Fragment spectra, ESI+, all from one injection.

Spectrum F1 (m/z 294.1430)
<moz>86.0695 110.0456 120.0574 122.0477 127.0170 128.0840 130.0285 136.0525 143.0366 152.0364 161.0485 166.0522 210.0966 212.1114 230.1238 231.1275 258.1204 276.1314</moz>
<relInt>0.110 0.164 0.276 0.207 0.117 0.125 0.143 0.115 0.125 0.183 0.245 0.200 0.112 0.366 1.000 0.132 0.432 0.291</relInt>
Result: Neutral losses: H2O to 276.1314, 2 H2O to 258.1204. Formula: undetermined. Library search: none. Observed at 0.5 min.

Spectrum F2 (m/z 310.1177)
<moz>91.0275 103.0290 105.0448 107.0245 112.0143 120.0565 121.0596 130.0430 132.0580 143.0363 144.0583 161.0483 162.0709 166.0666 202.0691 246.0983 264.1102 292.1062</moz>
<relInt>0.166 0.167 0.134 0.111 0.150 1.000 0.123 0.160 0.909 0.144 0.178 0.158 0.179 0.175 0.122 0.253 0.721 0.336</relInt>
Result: Neutral losses: H2O to 292.1062. By mass alone: 105.0448 C6H5N2+. Formula: undetermined. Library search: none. Observed at 0.5 min.

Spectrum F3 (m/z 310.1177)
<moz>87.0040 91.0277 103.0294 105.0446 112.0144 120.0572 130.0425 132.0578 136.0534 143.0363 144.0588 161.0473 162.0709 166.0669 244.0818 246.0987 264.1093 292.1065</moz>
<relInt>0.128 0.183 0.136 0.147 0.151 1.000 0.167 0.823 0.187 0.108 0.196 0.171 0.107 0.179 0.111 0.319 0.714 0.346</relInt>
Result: Neutral losses: H2O to 292.1065. By mass alone: 105.0446 C6H5N2+. Formula: undetermined. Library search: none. Observed at 0.5 min.

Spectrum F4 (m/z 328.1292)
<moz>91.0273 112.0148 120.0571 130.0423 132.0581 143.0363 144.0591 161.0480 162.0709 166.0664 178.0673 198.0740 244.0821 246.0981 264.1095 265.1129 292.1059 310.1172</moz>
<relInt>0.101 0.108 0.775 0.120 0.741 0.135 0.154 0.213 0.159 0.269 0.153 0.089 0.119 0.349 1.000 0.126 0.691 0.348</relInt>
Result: Neutral losses: H2O to 310.1172. Formula: undetermined. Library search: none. Observed at 0.6 min.

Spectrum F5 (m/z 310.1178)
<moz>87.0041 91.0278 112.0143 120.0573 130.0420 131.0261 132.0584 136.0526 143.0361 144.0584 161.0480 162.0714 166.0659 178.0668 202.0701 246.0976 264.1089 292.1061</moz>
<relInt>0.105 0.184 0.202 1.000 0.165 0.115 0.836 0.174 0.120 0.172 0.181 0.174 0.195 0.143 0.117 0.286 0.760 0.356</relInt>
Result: Neutral losses: H2O to 292.1061. By mass alone: 166.0659 C12H8N+. Formula: undetermined. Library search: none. Observed at 0.6 min.

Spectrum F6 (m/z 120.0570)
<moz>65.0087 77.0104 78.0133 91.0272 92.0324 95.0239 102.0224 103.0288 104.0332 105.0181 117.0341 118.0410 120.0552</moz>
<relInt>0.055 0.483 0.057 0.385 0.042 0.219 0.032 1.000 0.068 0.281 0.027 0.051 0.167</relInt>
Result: Formula: undetermined. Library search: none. Observed at 0.6 min.

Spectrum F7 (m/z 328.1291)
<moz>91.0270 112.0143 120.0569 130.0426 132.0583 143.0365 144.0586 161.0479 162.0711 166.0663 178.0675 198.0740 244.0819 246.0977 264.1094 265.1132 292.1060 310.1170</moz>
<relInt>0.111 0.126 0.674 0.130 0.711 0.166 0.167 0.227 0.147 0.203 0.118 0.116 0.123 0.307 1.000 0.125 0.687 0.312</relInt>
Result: Neutral losses: H2O to 310.1170, 2 H2O to 292.1060. Formula: undetermined. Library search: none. Observed at 0.6 min.

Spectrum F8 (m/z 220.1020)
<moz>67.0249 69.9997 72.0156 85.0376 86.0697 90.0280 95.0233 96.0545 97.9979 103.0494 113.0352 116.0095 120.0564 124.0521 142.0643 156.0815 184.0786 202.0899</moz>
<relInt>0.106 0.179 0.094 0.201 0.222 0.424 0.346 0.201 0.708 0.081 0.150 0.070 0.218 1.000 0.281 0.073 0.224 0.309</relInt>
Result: Neutral losses: H2O to 202.0899. By mass alone: 103.0494 C3H7N2O2+. Formula: undetermined. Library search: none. Observed at 0.7 min.

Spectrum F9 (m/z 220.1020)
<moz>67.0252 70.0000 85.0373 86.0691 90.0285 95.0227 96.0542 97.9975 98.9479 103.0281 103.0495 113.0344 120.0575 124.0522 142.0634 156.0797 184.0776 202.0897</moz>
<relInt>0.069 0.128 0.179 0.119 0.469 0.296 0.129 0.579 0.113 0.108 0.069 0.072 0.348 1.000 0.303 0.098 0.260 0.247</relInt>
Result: By mass alone: 113.0344 C4H5N2O2+, 103.0495 C3H7N2O2+. Formula: undetermined. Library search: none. Observed at 0.7 min.

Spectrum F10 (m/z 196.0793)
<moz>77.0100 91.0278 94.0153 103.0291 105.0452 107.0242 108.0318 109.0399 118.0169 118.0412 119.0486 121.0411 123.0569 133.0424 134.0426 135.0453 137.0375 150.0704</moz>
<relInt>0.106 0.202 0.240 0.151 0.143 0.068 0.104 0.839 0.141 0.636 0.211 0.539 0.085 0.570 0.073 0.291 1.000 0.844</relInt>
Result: Formula: undetermined. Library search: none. Observed at 0.8 min.

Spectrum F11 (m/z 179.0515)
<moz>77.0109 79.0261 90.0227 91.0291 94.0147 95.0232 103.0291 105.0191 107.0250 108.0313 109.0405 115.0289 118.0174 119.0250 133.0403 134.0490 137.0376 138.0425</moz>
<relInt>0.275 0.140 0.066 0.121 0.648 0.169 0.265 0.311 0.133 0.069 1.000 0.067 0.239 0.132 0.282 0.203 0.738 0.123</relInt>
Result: By mass alone: 95.0232 C4H3N2O+. Formula: undetermined. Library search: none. Observed at 0.8 min.

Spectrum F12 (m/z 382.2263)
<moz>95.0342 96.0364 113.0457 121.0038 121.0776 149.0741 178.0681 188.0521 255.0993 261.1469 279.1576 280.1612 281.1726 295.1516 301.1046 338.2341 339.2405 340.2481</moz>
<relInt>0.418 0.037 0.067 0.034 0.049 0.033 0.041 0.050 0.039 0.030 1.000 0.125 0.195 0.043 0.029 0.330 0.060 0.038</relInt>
<label>"C2H7O4+" "" "" "" "" "" "" "" "" "" "C16H23O4+" "" "" "" "" "C19H32NO4+" "" ""</label>
Result: Tentative composition C20H32NO6+. Confidence 0.69. Observed at 1.0 min.

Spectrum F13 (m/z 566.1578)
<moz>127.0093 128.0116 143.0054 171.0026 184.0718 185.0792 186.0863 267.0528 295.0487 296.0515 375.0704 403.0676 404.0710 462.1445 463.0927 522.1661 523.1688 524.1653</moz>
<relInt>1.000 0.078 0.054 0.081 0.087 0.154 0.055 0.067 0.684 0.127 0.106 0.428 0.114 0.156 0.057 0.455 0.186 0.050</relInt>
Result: Neutral losses: CO2 to 522.1661. Candidate ion formulas, none certain: C26H27F3N3O6S+ 0.49. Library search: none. Observed at 1.0 min.

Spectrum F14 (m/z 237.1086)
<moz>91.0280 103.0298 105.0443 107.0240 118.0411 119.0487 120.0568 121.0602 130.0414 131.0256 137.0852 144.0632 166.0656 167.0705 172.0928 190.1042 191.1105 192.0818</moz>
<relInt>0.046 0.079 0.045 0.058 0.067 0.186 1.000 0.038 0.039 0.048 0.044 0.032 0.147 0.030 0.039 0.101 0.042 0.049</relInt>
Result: Candidate ion formulas, none certain: C8H17N2O6+ 0.26. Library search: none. Observed at 1.0 min.

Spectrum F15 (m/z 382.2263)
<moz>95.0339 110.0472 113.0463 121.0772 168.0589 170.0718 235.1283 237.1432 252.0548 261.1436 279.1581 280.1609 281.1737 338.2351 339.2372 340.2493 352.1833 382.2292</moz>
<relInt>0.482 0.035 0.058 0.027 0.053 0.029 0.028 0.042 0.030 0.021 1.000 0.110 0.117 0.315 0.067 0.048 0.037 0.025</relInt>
<label>"C2H7O4+" "" "" "" "" "" "" "" "" "" "C16H23O4+" "" "C16H25O4+" "" "" "" "" ""</label>
Result: Tentative composition C20H32NO6+. Confidence 0.69. Observed at 1.0 min.

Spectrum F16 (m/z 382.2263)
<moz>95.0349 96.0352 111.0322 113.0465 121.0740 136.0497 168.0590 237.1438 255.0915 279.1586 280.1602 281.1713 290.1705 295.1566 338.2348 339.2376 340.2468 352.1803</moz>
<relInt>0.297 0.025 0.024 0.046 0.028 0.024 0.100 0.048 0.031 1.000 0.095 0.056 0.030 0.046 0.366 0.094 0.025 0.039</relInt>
<label>"C2H7O4+" "" "" "" "" "" "" "" "" "C16H23O4+" "" "" "" "" "" "" "" ""</label>
Result: Tentative composition C20H32NO6+. Confidence 0.69. Observed at 1.1 min.

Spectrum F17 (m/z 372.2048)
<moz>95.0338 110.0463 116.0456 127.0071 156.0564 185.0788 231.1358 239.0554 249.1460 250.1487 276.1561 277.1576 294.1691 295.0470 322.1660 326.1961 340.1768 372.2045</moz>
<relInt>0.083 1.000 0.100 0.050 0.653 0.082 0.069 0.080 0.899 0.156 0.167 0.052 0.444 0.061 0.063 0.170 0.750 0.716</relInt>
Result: Neutral losses: CH4O to 340.1768. Formula: undetermined. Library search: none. Observed at 1.1 min.

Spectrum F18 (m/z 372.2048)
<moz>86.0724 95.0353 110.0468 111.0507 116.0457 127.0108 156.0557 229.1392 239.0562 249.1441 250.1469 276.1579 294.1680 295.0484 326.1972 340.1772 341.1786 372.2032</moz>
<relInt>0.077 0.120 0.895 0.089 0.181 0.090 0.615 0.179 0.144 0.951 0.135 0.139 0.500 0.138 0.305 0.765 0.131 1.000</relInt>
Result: Neutral losses: CH4O to 340.1772, CH2O2 to 326.1972. Formula: undetermined. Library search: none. Observed at 1.1 min.

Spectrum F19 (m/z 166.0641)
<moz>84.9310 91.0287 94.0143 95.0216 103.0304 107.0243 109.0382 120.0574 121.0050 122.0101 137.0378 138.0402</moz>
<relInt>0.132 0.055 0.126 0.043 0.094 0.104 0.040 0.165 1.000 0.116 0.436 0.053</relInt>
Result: Neutral losses: C2H7N to 121.0050, CH2O2 to 120.0574. Formula: undetermined. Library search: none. Observed at 1.1 min.

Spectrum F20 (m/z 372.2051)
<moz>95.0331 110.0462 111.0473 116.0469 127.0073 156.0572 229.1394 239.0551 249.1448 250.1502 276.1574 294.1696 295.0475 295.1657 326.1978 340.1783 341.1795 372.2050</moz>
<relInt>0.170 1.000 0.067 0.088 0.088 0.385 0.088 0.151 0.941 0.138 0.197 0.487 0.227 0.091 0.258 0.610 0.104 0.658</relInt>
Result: Neutral losses: CH4O to 340.1783, CH2O2 to 326.1978. Formula: undetermined. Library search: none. Observed at 1.2 min.

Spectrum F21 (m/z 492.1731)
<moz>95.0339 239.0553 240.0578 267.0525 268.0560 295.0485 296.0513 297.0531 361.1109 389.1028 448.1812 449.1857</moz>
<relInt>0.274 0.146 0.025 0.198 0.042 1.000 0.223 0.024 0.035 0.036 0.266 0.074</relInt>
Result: Neutral losses: CO2 to 448.1812. Formula: undetermined. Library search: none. Observed at 1.3 min.

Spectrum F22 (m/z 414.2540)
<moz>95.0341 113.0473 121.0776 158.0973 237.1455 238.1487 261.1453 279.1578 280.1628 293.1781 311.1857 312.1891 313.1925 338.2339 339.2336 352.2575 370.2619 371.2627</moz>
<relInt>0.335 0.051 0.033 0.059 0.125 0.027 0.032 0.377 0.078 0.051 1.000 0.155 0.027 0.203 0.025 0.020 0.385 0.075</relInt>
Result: Neutral losses: CO2 to 370.2619. By mass alone: 158.0973 C11H12N+. Formula: undetermined. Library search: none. Observed at 1.4 min.

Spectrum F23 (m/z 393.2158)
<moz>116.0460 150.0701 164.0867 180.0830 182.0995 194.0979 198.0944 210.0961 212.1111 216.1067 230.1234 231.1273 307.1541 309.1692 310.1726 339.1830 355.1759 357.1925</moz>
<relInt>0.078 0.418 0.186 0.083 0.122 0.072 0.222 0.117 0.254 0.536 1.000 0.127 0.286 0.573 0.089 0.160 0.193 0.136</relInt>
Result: Neutral losses: 2 H2O to 357.1925, 3 H2O to 339.1830. Formula: undetermined. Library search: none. Observed at 1.4 min.

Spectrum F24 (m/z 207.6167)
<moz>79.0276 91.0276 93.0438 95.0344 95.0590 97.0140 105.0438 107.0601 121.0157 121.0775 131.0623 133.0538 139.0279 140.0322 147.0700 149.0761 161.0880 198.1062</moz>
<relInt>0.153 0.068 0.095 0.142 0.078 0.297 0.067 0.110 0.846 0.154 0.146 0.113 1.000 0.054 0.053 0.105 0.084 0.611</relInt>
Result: Formula: undetermined. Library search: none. Observed at 1.5 min.

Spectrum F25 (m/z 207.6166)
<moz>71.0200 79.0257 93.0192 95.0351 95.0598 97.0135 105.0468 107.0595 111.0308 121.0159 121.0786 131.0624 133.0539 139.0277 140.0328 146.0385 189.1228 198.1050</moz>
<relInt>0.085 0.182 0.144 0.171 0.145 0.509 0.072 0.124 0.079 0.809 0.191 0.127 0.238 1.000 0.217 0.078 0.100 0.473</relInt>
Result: Formula: undetermined. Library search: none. Observed at 1.5 min.

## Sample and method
Source: Scutiger ellisii
Mass spectrometer: impact HD
Study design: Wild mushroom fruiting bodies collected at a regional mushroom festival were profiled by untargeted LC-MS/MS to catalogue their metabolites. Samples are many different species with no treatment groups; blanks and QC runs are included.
This injection: material: mushroom fruiting body tissue; setting: wild collected, mushroom festival, rural; extract: methanol
Study: Mount Pisgah Mushrooms 2019 Samples
Repository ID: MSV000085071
